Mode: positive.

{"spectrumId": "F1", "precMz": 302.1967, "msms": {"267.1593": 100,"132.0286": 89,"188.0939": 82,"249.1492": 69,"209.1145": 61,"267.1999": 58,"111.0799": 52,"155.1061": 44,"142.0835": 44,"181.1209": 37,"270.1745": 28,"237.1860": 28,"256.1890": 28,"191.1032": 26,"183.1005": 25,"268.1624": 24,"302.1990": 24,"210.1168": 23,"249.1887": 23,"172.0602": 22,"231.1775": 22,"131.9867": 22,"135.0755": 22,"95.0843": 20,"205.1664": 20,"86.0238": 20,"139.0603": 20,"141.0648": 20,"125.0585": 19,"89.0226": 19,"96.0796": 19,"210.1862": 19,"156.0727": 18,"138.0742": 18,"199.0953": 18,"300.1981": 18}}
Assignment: Tentative composition C15H28NO5+. Retention 3.0 min.

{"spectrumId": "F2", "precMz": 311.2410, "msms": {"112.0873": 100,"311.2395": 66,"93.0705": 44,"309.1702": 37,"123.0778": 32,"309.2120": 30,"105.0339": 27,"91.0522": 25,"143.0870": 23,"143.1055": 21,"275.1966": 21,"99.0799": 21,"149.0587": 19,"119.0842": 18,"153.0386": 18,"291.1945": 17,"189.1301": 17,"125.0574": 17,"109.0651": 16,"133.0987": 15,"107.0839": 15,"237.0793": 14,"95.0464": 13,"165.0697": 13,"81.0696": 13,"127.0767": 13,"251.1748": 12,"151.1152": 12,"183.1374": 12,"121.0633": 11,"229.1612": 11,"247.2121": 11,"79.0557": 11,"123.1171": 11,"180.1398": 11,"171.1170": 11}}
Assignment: By mass alone: 123.1171 C9H15+, 109.0651 C7H9O+, 99.0799 C6H11O+, 81.0696 C6H9+. Formula: undetermined. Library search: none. Retention 3.1 min.

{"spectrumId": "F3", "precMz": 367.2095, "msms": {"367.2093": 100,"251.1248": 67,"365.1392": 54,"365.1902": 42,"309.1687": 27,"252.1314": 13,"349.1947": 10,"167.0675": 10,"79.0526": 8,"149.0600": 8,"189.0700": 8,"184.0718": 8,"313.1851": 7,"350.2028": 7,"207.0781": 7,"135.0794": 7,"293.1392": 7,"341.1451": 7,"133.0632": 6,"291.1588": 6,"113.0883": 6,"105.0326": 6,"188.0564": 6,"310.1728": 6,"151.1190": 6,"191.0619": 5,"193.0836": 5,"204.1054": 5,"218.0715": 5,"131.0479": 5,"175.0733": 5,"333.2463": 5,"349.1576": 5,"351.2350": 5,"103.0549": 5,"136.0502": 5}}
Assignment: Tentative composition C18H32NaO6+. Retention 3.1 min.

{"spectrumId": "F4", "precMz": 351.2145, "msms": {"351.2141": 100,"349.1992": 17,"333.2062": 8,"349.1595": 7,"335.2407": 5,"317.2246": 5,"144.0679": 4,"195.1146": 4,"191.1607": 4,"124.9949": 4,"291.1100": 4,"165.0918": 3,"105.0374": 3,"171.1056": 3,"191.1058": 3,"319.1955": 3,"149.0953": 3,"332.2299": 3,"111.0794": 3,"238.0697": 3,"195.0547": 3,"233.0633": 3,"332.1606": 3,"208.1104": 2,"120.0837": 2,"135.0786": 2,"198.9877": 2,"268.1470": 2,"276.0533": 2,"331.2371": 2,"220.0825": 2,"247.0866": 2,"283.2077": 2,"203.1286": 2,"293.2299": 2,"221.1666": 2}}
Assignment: Tentative composition C18H32NaO5+. This ion alone may not settle the call. Retention 3.1 min.

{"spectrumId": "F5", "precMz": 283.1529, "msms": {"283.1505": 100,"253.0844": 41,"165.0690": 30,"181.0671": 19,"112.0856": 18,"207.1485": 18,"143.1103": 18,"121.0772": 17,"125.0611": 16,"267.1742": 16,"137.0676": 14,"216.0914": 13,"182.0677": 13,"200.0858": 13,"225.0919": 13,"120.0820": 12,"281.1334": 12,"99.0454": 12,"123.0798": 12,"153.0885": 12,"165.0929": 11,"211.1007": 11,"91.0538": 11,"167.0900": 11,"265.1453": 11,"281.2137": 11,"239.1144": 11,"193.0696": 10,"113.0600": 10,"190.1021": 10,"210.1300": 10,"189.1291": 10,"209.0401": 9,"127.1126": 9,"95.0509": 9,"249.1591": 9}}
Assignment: By mass alone: 123.0798 C8H11O+, 113.0600 C6H9O2+, 91.0538 C7H7+. Formula: undetermined. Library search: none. Retention 3.0 min.

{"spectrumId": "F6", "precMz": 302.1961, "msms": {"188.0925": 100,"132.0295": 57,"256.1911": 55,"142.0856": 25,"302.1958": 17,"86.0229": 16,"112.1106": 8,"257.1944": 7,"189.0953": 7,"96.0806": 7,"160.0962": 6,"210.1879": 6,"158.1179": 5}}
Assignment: Ion C15H28NO5+, likely [M+H]+ of C15H27NO5; structure open. Estimated probability 0.97. Retention 3.1 min.
Fragment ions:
- 302.1958 C15H28NO5+ precursor
- 256.1911 C14H26NO3+ (CH2O2 lost)
- 160.0962 C7H14NO3+
- 158.1179 C8H16NO2+
- 142.0856 C7H12NO2+
- 132.0295 C4H6NO4+
- 96.0806 C6H10N+
- 86.0229 C3H4NO2+

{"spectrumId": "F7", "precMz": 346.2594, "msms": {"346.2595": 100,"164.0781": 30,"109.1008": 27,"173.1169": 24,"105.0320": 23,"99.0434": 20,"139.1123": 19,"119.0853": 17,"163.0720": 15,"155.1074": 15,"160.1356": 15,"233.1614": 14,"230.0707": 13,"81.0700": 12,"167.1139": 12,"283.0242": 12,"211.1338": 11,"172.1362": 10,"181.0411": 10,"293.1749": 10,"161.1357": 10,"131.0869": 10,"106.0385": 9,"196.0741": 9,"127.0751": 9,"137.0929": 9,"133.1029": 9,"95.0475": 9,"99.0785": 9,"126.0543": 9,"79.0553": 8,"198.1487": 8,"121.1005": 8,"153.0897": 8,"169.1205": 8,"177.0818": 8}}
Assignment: The ion is C18H36NO5+. A better scan would help confirm this. Retention 3.1 min.

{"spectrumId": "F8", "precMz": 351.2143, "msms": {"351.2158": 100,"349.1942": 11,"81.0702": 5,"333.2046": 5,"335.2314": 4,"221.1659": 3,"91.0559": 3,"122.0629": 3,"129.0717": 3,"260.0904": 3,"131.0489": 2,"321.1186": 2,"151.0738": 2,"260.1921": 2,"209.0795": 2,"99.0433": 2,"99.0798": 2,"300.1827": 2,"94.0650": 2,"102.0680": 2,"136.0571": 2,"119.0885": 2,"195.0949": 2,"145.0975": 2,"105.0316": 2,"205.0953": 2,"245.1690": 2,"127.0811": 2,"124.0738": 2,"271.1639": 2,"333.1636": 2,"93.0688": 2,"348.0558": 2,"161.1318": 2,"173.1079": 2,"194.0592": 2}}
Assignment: By mass alone: 161.1318 C12H17+, 99.0798 C6H11O+, 94.0650 C6H8N+, 81.0702 C6H9+. Formula: undetermined. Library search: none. Retention 3.1 min.

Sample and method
Organism: Homo sapiens
Acquired on: maXis
Extract: 90% EtOH
Material: stool
Treatment: antibiotic use within <1 month
Clinical group: born by C-section
Dataset: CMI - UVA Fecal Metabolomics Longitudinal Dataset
Tags: CMI, GNPS, Fecal, Metabolomics
